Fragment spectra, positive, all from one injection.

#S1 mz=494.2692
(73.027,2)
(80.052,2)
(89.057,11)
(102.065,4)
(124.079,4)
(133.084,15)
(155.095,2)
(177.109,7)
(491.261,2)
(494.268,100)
Low-mass fragments fit 102.065 C3H8N3O+, 73.027 C3H5O2+. No formula scored well. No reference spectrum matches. Eluted at 3.9 min.

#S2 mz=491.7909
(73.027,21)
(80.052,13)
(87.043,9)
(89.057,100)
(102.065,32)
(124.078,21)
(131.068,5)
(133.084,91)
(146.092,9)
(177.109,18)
Low-mass fragments fit 87.043 C4H7O2+, 73.027 C3H5O2+. No formula scored well. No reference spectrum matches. Eluted at 3.9 min.

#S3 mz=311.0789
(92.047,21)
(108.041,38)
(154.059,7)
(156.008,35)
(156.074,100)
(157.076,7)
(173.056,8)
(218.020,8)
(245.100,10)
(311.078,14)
Likely Sulfadimethoxine, COc1cc(NS(=O)(=O)c2ccc(N)cc2)nc(OC)n1 (C12H14N4O4S, [M+H]+). Eluted at 3.9 min.

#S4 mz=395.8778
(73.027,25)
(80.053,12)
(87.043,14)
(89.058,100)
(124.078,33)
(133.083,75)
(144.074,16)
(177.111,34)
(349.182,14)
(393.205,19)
Low-mass fragments fit 124.078 C7H10NO+, 87.043 C4H7O2+, 73.027 C3H5O2+. No formula scored well. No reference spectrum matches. Eluted at 4.1 min.

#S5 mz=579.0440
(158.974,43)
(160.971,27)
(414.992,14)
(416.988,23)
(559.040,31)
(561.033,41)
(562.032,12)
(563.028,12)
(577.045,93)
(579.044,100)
Neutral losses: H2O to 561.033, HF to 559.040, C6H10O5 to 416.988. No formula scored well. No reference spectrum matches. Eluted at 5.1 min.

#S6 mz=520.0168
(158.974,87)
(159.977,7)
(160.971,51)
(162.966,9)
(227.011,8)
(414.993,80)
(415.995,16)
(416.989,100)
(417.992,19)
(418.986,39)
Likely inorganic or metal-containing ion. Eluted at 5.2 min.

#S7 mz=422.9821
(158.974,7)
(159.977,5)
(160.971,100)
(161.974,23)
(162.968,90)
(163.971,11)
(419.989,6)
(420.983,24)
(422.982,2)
Likely inorganic or metal-containing ion. Eluted at 5.5 min.

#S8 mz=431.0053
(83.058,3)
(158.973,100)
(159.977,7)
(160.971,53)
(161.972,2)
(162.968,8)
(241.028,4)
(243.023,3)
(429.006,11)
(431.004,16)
Likely inorganic or metal-containing ion. Eluted at 5.8 min.

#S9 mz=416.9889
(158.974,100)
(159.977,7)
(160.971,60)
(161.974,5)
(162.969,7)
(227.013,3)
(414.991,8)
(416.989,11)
Likely inorganic or metal-containing ion. Eluted at 6.0 min.

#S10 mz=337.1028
(105.031,10) C5H6NaO+
(106.035,2)
(149.057,7) C7H10NaO2+ (loss of C11H8O3)
(150.059,2)
(160.989,8)
(161.991,2)
(179.000,4)
(180.000,1)
(197.010,1)
(337.103,100) precursor
Likely Diethylene glycol dibenzoate, O=C(OCCOCCOC(=O)c1ccccc1)c1ccccc1 (C18H18O5, [M+Na]+). Eluted at 6.0 min.
Chance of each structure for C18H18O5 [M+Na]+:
Diethylene glycol dibenzoate, O=C(OCCOCCOC(=O)c1ccccc1)c1ccccc1 (85%)
other (15%)

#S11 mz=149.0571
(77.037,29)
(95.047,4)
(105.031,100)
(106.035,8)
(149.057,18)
Candidate ion formulas, none certain: C4H9N2O4+ 0.11. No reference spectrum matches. Eluted at 6.0 min.

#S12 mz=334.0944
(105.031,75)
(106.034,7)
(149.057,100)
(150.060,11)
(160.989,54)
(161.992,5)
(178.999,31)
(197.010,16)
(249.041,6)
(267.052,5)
Candidate ion formulas, none certain: C11H21NNaO7S+ 0.13. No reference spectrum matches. Eluted at 6.0 min.

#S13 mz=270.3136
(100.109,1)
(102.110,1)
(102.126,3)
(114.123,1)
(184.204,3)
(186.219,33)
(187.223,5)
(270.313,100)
Ion formula probably C18H40N+. This scan alone may not settle the call. Eluted at 6.2 min.

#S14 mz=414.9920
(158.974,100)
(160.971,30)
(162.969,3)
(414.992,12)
Ion formula C18H15Cl4N2O+; adduct and structure open. Much of the strong signal is not assigned to this ion. Eluted at 6.4 min.

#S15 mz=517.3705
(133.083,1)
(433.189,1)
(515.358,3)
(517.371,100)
Ion formula probably C26H54NaO8+. This scan alone may not settle the call. Eluted at 7.1 min.

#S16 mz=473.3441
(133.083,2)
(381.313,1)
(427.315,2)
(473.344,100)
Ion formula probably C24H50NaO7+. This scan alone may not settle the call. Eluted at 7.1 min.

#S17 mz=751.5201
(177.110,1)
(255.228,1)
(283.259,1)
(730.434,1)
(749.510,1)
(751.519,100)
Ion formula probably C37H76NaO13+. This ion alone may not settle the call. Eluted at 7.2 min.

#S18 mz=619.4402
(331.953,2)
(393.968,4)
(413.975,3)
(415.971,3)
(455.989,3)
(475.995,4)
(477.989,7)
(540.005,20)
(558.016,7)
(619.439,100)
Ion formula probably C31H64NaO10+. This ion alone may not settle the call. Eluted at 7.2 min.

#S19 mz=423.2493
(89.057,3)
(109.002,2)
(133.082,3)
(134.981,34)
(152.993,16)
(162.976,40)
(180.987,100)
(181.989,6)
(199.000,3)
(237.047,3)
Ion formula probably C20H40O7P+. This ion alone may not settle the call. Much of the strong signal is not assigned to this ion. Eluted at 7.5 min.

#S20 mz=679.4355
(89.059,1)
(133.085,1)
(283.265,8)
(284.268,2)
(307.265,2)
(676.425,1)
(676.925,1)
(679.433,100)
Low-mass fragments fit 89.059 C4H9O2+. Candidate ion formulas, none certain: C45H59O5+ 0.24. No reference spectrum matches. Eluted at 8.0 min.

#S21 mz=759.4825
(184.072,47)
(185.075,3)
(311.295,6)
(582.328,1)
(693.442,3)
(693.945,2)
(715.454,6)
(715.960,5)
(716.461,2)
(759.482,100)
No formula scored well. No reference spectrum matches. Eluted at 8.6 min.

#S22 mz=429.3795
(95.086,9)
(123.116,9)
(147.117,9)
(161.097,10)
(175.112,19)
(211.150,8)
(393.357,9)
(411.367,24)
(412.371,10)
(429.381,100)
Neutral losses: H2O to 411.367, 2 H2O to 393.357. No formula scored well. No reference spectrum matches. Eluted at 9.4 min.

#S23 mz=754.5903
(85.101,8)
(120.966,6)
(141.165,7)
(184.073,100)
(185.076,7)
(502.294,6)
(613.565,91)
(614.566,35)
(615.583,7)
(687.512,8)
Neutral losses: C2H8NO4P to 613.565. Low-mass fragments fit 141.165 C10H21+, 85.101 C6H13+. No formula scored well. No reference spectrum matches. Eluted at 9.5 min.

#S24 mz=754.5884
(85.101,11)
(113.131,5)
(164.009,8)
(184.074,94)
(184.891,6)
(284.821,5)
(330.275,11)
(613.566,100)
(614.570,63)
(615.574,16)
Neutral losses: C2H8NO4P to 613.566. Low-mass fragments fit 85.101 C6H13+. Candidate ion formulas, none certain: C43H80NO9+ 0.08. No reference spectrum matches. Eluted at 9.6 min.

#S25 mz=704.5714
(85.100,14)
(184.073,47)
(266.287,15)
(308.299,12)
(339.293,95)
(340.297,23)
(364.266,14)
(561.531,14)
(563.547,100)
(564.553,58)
Neutral losses: C2H8NO4P to 563.547. Low-mass fragments fit 85.100 C6H13+. No formula scored well. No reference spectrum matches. Eluted at 9.7 min.

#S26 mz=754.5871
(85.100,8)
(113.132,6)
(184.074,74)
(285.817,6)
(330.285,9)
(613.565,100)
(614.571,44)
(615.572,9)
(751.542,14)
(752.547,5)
Neutral losses: C2H8NO4P to 613.565. Low-mass fragments fit 113.132 C8H17+, 85.100 C6H13+. No formula scored well. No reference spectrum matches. Eluted at 9.7 min.

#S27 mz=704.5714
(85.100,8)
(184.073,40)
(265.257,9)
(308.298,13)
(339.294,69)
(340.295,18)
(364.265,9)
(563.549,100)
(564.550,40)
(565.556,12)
Neutral losses: C2H8NO4P to 563.549. Low-mass fragments fit 85.100 C6H13+. No formula scored well. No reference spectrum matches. Eluted at 9.7 min.

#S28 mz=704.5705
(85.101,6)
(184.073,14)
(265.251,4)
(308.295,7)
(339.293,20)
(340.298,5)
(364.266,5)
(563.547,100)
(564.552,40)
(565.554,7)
Ion formula C39H79NO7P+; adduct and structure open. Eluted at 9.8 min.

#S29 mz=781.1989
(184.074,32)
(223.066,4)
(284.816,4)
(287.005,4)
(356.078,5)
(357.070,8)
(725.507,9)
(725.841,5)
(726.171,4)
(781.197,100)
Likely siloxane background ion. This scan alone may not settle the call. Eluted at 10.1 min.

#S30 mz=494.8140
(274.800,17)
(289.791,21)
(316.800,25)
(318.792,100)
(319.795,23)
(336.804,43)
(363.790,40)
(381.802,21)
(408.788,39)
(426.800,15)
Likely inorganic or metal-containing ion. Eluted at 10.5 min.

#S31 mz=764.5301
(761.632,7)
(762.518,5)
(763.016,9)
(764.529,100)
Ion formula probably C43H75NO8P+. This scan alone may not settle the call. Eluted at 10.9 min.

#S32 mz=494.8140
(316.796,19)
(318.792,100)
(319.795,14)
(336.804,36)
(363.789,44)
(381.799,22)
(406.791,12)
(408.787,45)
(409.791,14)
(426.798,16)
Likely inorganic or metal-containing ion. Eluted at 11.0 min.

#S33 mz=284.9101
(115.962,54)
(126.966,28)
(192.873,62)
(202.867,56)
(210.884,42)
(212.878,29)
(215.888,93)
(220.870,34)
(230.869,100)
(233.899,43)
Likely inorganic or metal-containing ion. Eluted at 11.0 min.

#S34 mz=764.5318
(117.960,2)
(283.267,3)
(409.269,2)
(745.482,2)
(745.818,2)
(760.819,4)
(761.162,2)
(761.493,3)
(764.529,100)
Ion formula probably C43H75NO8P+. This scan alone may not settle the call. Eluted at 11.0 min.

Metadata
Sample origin: Homo sapiens
Acquired on: maXis
Sample: treatment: after probiotic supplement; method: C18 RP-UHPLC, positive, Bruker maXis Impact; material: vaginal swab; clinical group: pregnant
Project: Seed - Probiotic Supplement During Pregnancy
